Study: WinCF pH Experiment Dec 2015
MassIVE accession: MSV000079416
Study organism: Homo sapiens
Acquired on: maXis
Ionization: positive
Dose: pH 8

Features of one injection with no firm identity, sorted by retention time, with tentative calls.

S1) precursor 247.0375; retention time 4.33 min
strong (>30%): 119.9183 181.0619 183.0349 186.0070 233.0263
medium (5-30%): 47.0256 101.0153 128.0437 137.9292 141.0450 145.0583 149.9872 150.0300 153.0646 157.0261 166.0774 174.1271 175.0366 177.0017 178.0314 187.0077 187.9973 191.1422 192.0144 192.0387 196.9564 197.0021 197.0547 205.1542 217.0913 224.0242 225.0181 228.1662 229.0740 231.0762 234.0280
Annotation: Formula: undetermined. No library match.

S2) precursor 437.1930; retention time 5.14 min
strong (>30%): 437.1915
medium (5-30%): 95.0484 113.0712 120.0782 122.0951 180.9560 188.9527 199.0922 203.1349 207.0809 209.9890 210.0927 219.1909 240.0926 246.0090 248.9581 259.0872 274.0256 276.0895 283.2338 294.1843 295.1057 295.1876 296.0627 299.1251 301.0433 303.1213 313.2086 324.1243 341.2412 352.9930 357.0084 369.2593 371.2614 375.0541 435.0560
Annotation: Tentative composition C24H30NaO6+. This ion alone may not settle the call.

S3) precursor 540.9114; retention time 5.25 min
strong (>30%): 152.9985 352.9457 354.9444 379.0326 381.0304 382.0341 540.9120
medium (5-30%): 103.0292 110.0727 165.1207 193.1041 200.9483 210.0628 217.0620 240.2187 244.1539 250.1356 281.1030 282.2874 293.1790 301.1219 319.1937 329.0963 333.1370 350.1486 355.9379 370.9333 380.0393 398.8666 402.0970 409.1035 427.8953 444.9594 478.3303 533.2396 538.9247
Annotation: Formula: undetermined. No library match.

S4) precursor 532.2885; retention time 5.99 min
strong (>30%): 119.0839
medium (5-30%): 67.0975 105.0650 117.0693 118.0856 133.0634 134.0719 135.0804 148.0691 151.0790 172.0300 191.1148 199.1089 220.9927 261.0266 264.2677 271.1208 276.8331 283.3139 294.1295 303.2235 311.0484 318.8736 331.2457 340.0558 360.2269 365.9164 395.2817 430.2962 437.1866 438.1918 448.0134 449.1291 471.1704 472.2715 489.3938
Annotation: Losses from the precursor: C2H4O2 to 472.2715. Small ions: 135.0804 C9H11O+, 118.0856 C5H12NO2+, 117.0693 C9H9+, 105.0650 C3H9N2O2+. Formula: undetermined. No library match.

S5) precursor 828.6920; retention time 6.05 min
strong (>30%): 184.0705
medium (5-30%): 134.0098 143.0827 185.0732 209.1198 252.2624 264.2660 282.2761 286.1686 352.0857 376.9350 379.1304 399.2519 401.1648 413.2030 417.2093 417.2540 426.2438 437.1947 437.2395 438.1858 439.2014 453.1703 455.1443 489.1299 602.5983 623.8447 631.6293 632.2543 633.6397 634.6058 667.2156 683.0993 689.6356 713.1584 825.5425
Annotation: A weak lead: SM 42:3;O2, C47H91N2O6P, [M+NH4]+. Estimated probability 0.58.
Peak formulas, by exact mass: 264.2660: C18H34N+; 282.2761: C18H36NO+

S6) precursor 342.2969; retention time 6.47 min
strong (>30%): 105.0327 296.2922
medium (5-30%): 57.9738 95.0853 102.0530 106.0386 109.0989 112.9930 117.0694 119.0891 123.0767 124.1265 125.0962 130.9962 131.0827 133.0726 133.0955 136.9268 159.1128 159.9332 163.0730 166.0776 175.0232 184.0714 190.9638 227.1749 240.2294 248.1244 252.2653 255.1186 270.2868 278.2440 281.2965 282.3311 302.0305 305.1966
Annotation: Tentative composition C20H40NO3+. This scan alone may not settle the call. Estimated probability 0.79.
Peak formulas, by exact mass: 95.0853: C7H11+; 105.0327: C7H5O+; 117.0694: C9H9+; 125.0962: C8H13O+; 296.2922: C19H38NO+ loss of CH2O2

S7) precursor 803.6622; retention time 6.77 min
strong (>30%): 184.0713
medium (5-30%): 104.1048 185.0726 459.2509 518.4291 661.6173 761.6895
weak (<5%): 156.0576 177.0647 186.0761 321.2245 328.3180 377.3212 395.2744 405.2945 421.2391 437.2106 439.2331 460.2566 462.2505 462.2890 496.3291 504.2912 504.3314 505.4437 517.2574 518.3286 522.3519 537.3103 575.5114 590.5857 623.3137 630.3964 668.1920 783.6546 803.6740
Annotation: A weak lead: SM 40:0;O4, C45H93N2O8P, [M+H-H2O]+. Estimated probability 0.58.
Peak formulas, by exact mass: 177.0647: C9H9N2O2+; 328.3180: C20H42NO2+; 518.4291: C29H61NO4P+; 575.5114: C34H72O4P+; 590.5857: C39H76NO2+

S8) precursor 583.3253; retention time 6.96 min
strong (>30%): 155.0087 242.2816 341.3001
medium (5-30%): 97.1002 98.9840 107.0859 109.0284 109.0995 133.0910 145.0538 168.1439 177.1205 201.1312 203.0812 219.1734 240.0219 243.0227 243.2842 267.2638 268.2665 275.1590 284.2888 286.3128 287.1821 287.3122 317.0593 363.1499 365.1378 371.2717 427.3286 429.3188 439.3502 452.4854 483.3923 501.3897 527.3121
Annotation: Small ions: 107.0859 C8H11+, 97.1002 C7H13+. Formula: undetermined. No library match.

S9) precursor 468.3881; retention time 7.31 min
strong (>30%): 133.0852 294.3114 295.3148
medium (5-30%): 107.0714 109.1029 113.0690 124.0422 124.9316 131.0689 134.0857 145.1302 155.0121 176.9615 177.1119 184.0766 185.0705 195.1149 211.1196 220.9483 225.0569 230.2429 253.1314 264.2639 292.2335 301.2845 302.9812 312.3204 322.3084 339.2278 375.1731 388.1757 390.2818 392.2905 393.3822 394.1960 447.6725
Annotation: Tentative composition C24H54NO7+. This spectrum alone may not be enough to confirm it.

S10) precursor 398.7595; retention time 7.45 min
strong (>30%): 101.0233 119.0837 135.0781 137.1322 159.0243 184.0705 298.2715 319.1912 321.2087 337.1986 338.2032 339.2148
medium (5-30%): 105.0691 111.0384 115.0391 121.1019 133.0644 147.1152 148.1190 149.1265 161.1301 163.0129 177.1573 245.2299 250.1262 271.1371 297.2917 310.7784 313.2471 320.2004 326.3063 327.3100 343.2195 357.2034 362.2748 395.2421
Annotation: Small ions: 137.1322 C10H17+, 115.0391 C5H7O3+, 105.0691 C8H9+, 101.0233 C4H5O3+. Formula: undetermined. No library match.

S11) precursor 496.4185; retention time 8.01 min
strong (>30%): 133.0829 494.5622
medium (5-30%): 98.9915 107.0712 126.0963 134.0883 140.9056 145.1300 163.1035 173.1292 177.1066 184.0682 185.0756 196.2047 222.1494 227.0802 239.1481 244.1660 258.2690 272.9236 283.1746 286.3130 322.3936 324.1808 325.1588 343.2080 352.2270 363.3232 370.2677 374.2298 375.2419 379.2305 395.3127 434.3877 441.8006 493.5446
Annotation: Tentative composition C26H58NO7+. Some main peaks are unassigned, so the spectrum may be mixed.

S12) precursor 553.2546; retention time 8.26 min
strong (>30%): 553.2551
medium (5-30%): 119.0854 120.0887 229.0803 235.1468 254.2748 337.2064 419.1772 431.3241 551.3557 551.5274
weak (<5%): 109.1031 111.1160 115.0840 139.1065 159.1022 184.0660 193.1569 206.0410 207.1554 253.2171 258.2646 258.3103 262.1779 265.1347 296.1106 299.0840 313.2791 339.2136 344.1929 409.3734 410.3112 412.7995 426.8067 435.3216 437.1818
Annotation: Small ions: 119.0854 C9H11+, 111.1160 C8H15+. Formula: undetermined. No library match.

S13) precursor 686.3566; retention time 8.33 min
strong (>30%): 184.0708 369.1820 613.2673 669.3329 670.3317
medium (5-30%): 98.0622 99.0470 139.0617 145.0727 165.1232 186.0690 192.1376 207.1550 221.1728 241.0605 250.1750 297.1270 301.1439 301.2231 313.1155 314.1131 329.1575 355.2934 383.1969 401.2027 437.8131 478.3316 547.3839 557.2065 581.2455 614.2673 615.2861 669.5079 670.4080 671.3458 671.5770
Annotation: Losses from the precursor: NH3 to 669.3329. Ranked ion formulas (unconfirmed): C34H53N3NaO10+ (score 0.09, explains 86%). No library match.

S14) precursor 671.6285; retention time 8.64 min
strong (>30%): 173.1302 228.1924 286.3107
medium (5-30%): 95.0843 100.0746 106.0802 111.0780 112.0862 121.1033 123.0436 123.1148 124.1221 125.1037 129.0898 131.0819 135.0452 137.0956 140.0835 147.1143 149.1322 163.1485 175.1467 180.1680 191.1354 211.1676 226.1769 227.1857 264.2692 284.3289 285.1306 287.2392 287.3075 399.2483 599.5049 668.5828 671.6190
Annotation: Small ions: 163.1485 C12H19+, 149.1322 C11H17+. Formula: undetermined. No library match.

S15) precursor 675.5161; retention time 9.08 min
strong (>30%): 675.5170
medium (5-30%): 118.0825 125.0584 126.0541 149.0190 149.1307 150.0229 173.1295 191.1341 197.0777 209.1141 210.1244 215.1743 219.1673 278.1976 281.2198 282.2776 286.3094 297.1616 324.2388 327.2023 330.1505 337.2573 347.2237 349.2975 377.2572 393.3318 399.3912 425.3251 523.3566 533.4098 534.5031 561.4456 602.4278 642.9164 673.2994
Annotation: Tentative composition C39H72NaO7+. This ion alone may not settle the call.

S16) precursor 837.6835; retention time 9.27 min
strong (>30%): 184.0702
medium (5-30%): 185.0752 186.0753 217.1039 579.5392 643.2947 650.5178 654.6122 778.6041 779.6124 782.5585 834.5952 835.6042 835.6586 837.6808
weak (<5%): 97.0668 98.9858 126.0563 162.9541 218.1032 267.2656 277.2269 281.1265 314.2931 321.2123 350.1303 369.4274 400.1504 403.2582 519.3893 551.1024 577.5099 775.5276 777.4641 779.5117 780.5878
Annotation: Tentative composition C49H94N2O6P+. This scan alone may not settle the call.
